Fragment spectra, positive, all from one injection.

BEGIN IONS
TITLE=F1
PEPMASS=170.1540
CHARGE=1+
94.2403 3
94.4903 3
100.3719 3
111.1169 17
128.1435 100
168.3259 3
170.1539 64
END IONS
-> Ion C10H20NO+, likely [M+H]+ of C10H19NO; structure open. Confidence 0.92. RT = 14.3 min.
Annotated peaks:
170.1539 C10H20NO+ precursor
128.1435 C8H18N+ (C2H2O lost)
111.1169 C8H15+ (C2H5NO lost)

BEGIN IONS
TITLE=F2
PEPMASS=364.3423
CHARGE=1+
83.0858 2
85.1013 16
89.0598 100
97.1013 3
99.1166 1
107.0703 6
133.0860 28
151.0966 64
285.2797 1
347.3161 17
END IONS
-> Tentatively 2-[2-(2-tetradecoxyethoxy)ethoxy]ethanol, CCCCCCCCCCCCCCOCCOCCOCCO or a related isomer (C20H42O4, [M+NH4]+). Likely class: Organooxygen compounds. Confidence 0.61. RT = 13.9 min.
Chance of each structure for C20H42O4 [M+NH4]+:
61% 2-[2-(2-tetradecoxyethoxy)ethoxy]ethanol, CCCCCCCCCCCCCCOCCOCCOCCO
39% not listed
Annotated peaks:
347.3161 C20H43O4+ (NH3 lost)
151.0966 C6H15O4+
107.0703 C4H11O3+
85.1013 C6H13+

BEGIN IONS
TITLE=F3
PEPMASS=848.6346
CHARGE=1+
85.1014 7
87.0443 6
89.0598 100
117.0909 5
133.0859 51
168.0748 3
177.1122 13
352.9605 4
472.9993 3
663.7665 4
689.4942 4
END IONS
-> Ion C42H90NO15+, likely [M+NH4]+ of C42H86O15; structure open. Likely class: Organooxygen compounds. Confidence 0.79. RT = 13.7 min.
Chance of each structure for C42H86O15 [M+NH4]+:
47% CCCCCCCCCCCCCCOCCOCCOCCOCCOCCOCCOCCOCCOCCOCCOCCOCCOCCOCCO
53% not listed
Annotated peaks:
177.1122 C8H17O4+
133.0859 C6H13O3+
117.0909 C6H13O2+
89.0598 C4H9O2+
87.0443 C4H7O2+
85.1014 C6H13+

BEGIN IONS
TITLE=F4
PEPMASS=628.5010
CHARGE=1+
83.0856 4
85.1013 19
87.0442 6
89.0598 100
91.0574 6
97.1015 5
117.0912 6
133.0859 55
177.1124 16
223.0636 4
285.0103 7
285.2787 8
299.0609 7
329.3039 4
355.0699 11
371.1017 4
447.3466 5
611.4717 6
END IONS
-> Tentatively CCCCCCCCCCCCCCOCCOCCOCCOCCOCCOCCOCCOCCOCCO or a related isomer (C32H66O10, [M+NH4]+). Likely class: Organooxygen compounds. Confidence 0.61. RT = 13.7 min.
Chance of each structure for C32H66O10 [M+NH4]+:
61% CCCCCCCCCCCCCCOCCOCCOCCOCCOCCOCCOCCOCCOCCO
39% not listed
Annotated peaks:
611.4717 C32H67O10+ (NH3 lost)
285.2787 C18H37O2+
177.1124 C8H17O4+
133.0859 C6H13O3+
117.0912 C6H13O2+
97.1015 C7H13+
89.0598 C4H9O2+
87.0442 C4H7O2+
85.1013 C6H13+

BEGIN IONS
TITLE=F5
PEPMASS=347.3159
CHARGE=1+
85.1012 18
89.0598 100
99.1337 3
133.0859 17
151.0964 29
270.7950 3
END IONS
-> [M+H]+ of C20H42O4; probably 2-[2-(2-tetradecoxyethoxy)ethoxy]ethanol, CCCCCCCCCCCCCCOCCOCCOCCO or a near isomer. Likely class: Organooxygen compounds. Confidence 0.72. RT = 13.9 min.
Chance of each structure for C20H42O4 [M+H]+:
72% 2-[2-(2-tetradecoxyethoxy)ethoxy]ethanol, CCCCCCCCCCCCCCOCCOCCOCCO
28% not listed
Annotated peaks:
151.0964 C6H15O4+
85.1012 C6H13+

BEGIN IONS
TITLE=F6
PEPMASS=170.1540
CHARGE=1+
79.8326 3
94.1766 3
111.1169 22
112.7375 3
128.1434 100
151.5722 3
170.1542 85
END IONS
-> Ion C10H20NO+, likely [M+H]+ of C10H19NO; structure open. Confidence 0.92. RT = 14.1 min.
Annotated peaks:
170.1542 C10H20NO+ precursor
128.1434 C8H18N+ (C2H2O lost)
111.1169 C8H15+ (C2H5NO lost)

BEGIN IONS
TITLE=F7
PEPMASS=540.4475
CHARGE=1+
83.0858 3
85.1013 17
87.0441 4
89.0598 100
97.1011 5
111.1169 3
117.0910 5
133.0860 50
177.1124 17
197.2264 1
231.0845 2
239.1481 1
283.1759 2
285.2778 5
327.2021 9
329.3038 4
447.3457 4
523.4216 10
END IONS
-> Tentatively CCCCCCCCCCCCCCOCCOCCOCCOCCOCCOCCOCCO or a related isomer (C28H58O8, [M+NH4]+). Confidence 0.52. RT = 13.7 min.
Chance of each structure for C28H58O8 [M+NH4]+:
52% CCCCCCCCCCCCCCOCCOCCOCCOCCOCCOCCOCCO
48% not listed
Annotated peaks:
523.4216 C28H59O8+ (NH3 lost)
327.2021 C14H31O8+
285.2778 C18H37O2+
117.0910 C6H13O2+
97.1011 C7H13+
87.0441 C4H7O2+
85.1013 C6H13+

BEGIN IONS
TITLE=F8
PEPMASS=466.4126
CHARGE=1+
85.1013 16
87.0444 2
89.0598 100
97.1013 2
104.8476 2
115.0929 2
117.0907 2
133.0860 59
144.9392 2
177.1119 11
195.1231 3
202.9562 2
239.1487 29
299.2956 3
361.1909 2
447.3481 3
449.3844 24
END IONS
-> Tentative composition C25H56NO6+. This scan alone may not settle the call. Confidence 0.61. RT = 14.4 min.
Chance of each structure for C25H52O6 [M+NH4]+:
29% CCCCCCCCCCCCCCCOCCOCCOCCOCCOCCO
71% not listed
Annotated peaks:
449.3844 C25H53O6+ (NH3 lost)
239.1487 C10H23O6+
85.1013 C6H13+

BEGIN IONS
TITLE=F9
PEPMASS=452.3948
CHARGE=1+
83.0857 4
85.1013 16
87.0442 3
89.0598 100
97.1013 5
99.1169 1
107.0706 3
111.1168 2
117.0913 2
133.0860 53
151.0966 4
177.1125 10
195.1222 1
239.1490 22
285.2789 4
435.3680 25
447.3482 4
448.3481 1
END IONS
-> Tentatively CCCCCCCCCCCCCCOCCOCCOCCOCCOCCO or a related isomer (C24H50O6, [M+NH4]+). Likely class: Organooxygen compounds. Confidence 0.55. RT = 13.8 min.
Chance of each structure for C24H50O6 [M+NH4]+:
55% CCCCCCCCCCCCCCOCCOCCOCCOCCOCCO
45% not listed
Annotated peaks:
435.3680 C24H51O6+ (NH3 lost)
239.1490 C10H23O6+
97.1013 C7H13+
85.1013 C6H13+
83.0857 C6H11+

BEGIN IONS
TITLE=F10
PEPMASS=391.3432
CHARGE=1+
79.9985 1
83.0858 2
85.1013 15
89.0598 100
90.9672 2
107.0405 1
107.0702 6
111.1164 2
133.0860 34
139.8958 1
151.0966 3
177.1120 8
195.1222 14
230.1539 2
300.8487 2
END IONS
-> [M+H]+ of C22H46O5; probably 2-[2-[2-(2-tetradecoxyethoxy)ethoxy]ethoxy]ethanol, CCCCCCCCCCCCCCOCCOCCOCCOCCO or a near isomer. Likely class: Organooxygen compounds. Confidence 0.71. RT = 13.8 min.
Chance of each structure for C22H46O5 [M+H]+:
71% 2-[2-[2-(2-tetradecoxyethoxy)ethoxy]ethoxy]ethanol, CCCCCCCCCCCCCCOCCOCCOCCOCCO
29% not listed
Annotated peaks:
195.1222 C8H19O5+
107.0702 C4H11O3+
85.1013 C6H13+

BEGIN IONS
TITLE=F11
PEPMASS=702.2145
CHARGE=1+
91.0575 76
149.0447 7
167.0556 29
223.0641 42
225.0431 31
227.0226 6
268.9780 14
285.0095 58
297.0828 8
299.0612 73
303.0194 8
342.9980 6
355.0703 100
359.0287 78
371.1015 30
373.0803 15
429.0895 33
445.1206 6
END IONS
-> Reads as siloxane background ion. Confidence 0.95. RT = 14.2 min

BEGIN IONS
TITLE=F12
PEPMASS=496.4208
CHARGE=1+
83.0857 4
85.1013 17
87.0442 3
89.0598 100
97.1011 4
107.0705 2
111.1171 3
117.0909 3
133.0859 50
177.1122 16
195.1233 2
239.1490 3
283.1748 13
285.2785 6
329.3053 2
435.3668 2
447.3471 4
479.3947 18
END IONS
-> Tentatively 3,6,9,12,15,18-Hexaoxadotriacontan-1-ol, CCCCCCCCCCCCCCOCCOCCOCCOCCOCCOCCO or a related isomer (C26H54O7, [M+NH4]+). Likely class: Organooxygen compounds. Confidence 0.59. RT = 13.8 min.
Chance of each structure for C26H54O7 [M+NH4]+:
59% 3,6,9,12,15,18-Hexaoxadotriacontan-1-ol, CCCCCCCCCCCCCCOCCOCCOCCOCCOCCOCCO
41% not listed
Annotated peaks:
479.3947 C26H55O7+ (NH3 lost)
283.1748 C12H27O7+
97.1011 C7H13+
85.1013 C6H13+

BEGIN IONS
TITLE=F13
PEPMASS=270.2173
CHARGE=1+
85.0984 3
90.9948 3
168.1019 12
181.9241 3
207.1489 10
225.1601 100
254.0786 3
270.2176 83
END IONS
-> Ion C14H28N3O2+, likely [M+H]+ of C14H27N3O2; structure open. Confidence 0.88. RT = 14.2 min.
Annotated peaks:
270.2176 C14H28N3O2+ precursor
225.1601 C12H21N2O2+ (C2H7N lost)
207.1489 C12H19N2O+ (C2H9NO lost)
168.1019 C9H14NO2+

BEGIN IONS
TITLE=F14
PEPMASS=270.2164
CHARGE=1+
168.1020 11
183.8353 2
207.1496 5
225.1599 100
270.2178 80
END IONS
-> Ion C14H28N3O2+, likely [M+H]+ of C14H27N3O2; structure open. This scan alone may not settle the call. Confidence 0.78. RT = 13.8 min.
Annotated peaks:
270.2178 C14H28N3O2+ precursor
225.1599 C12H21N2O2+ (C2H7N lost)
207.1496 C12H19N2O+ (C2H9NO lost)
168.1020 C9H14NO2+

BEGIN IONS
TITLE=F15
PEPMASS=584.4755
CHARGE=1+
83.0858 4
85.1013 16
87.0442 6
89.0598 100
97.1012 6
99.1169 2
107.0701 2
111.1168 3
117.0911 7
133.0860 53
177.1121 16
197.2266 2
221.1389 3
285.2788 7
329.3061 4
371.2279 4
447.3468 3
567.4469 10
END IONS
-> Tentatively CCCCCCCCCCCCCCOCCOCCOCCOCCOCCOCCOCCOCCO or a related isomer (C30H62O9, [M+NH4]+). Likely class: Organooxygen compounds. Confidence 0.65. RT = 13.7 min.
Chance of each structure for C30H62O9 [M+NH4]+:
65% CCCCCCCCCCCCCCOCCOCCOCCOCCOCCOCCOCCOCCO
35% not listed
Annotated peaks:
567.4469 C30H63O9+ (NH3 lost)
285.2788 C18H37O2+
177.1121 C8H17O4+
133.0860 C6H13O3+
117.0911 C6H13O2+
97.1012 C7H13+
89.0598 C4H9O2+
87.0442 C4H7O2+
85.1013 C6H13+
83.0858 C6H11+
